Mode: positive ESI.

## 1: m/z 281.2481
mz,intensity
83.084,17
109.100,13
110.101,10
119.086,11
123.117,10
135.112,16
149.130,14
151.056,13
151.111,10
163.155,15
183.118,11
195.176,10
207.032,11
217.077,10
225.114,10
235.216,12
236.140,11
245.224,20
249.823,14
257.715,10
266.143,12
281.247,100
Ion formula probably C18H33O2+. Retention time: 6.0 min.

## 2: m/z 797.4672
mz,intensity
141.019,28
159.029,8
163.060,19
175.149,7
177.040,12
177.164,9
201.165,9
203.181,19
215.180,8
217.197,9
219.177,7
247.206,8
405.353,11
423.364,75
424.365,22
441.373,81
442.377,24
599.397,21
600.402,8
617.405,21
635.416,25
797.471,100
Tentatively Soyasaponin III, CC1(C)CC(O)C2(C)CCC3(C)C(=CCC4C5(C)CCC(OC6OC(C(=O)O)C(O)C(O)C6OC6OC(CO)C(O)C(O)C6O)C(C)(CO)C5CCC43C)C2C1 or a related isomer (C42H68O14, [M+H]+). Retention time: 6.0 min.

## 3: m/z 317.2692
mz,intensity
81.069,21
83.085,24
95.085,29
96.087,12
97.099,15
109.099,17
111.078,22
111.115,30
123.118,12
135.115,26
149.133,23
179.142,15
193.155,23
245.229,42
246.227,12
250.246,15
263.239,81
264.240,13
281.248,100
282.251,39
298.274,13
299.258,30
The ion is C18H37O4+. This scan alone may not settle the call. Retention time: 6.0 min.

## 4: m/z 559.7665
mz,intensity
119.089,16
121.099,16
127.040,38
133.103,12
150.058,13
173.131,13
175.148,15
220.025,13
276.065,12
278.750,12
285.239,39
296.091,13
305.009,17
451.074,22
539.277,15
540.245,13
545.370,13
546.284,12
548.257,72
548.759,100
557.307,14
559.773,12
Unknown. Retention time: 6.4 min.

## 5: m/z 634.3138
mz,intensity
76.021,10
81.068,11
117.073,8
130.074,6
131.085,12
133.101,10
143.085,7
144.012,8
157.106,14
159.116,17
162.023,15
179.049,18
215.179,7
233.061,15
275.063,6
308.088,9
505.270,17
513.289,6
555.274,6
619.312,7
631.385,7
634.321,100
Precursor loses C5H7NO3 to 505.270. Low-mass fragments fit 159.116 C12H15+, 143.085 C11H11+, 133.101 C10H13+, 131.085 C10H11+. Retention time: 6.6 min.

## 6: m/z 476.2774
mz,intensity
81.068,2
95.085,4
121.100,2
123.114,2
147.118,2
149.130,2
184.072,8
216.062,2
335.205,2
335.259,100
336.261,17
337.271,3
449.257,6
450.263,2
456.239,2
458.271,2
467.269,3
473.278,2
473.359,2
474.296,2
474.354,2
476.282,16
The ion is C23H43NO7P+. This scan alone may not settle the call. Retention time: 6.7 min.
Peak assignments: m/z 184.072 C5H15NO4P+

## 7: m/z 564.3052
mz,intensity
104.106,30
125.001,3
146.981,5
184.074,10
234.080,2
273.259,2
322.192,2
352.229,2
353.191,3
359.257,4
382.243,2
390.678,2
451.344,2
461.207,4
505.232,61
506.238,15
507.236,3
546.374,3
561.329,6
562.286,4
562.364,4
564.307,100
A weak lead: LPC 20:5, C28H48NO7P, [M+Na]+. Retention time: 6.9 min.
Peak assignments: m/z 104.106 C5H14NO+; m/z 146.981 C2H5NaO4P+; m/z 359.257 C23H35O3+; m/z 461.207 C23H35NaO6P+; m/z 505.232 C25H39NaO7P+; m/z 564.307 C28H48NNaO7P+ precursor

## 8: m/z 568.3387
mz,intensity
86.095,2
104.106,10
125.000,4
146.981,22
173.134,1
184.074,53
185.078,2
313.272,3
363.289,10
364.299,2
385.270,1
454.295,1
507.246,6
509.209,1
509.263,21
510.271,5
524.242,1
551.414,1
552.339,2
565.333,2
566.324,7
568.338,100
Ion formula probably C28H52NNaO7P+. Retention time: 7.5 min.
Peak assignments: m/z 86.095 C5H12N+; m/z 104.106 C5H14NO+; m/z 146.981 C2H5NaO4P+; m/z 184.074 C12H10NO+; m/z 313.272 C19H37O3+; m/z 363.289 C23H39O3+; m/z 509.263 C25H43NaO7P+; m/z 568.338 C28H52NNaO7P+ precursor

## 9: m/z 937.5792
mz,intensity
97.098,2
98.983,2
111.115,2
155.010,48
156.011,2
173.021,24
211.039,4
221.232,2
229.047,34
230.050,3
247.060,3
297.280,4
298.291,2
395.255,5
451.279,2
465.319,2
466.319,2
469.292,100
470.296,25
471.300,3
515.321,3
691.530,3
Ion formula probably C44H91O16P2+. Retention time: 8.2 min.
Peak assignments: m/z 155.010 C3H8O5P+; m/z 173.021 C3H10O6P+; m/z 211.039 C13H7O3+; m/z 229.047 C6H14O7P+; m/z 395.255 C19H40O6P+

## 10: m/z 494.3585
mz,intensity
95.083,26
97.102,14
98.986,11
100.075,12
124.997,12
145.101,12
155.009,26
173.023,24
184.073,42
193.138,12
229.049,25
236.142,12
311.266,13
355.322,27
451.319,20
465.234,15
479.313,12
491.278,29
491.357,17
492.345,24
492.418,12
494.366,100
Low-mass fragments fit 145.101 C11H13+, 97.102 C7H13+. Retention time: 8.8 min.

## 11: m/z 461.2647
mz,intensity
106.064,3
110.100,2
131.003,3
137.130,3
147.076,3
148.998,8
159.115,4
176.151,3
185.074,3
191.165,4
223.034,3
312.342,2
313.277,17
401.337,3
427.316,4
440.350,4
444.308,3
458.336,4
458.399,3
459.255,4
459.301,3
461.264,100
Ion formula probably C21H43NaO7P+. This ion alone may not settle the call. Retention time: 9.0 min.

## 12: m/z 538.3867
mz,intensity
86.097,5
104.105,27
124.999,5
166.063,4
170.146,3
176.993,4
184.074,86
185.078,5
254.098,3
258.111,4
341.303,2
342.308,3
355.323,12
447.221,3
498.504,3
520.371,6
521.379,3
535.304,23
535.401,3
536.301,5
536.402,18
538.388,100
A weak lead: LPC 19:0, C27H56NO7P, [M+H]+. Retention time: 9.0 min.
Peak assignments: m/z 86.097 C5H12N+; m/z 124.999 C2H6O4P+; m/z 166.063 C5H13NO3P+; m/z 184.074 C12H10NO+; m/z 355.323 C25H41N+•; m/z 538.388 C27H57NO7P+ precursor

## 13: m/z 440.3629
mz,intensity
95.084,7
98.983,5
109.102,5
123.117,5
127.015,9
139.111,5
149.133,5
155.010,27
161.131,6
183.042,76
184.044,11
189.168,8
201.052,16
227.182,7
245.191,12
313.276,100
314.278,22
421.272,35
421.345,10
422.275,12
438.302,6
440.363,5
Low-mass fragments fit 161.131 C12H17+, 123.117 C9H15+. Retention time: 9.0 min.

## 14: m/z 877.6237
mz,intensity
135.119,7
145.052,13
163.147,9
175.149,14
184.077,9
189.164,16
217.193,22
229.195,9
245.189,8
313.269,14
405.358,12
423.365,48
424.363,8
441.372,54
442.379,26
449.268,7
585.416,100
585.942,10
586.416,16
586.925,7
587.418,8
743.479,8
Low-mass fragments fit 163.147 C12H19+. Retention time: 9.4 min.

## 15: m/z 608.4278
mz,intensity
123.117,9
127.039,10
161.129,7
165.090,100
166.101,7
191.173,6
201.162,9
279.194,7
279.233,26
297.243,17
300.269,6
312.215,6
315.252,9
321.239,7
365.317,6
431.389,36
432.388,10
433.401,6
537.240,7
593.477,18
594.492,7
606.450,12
Ion formula probably C35H59O8+. The selected precursor is its M+1 isotope peak. Retention time: 9.4 min.

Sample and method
Source: Mus musculus
MS platform: maXis
Run details: antibiotics: none; strain: C57Bl/6; material: feces; time: 11 months; method: reverse phase C18, ESI positive, maXis Impact HD; extract: ethanol-water (9:1); treatment: normal chow diet; health: NASH, adenomas, no IgA; genotype: Iga knockout
Study: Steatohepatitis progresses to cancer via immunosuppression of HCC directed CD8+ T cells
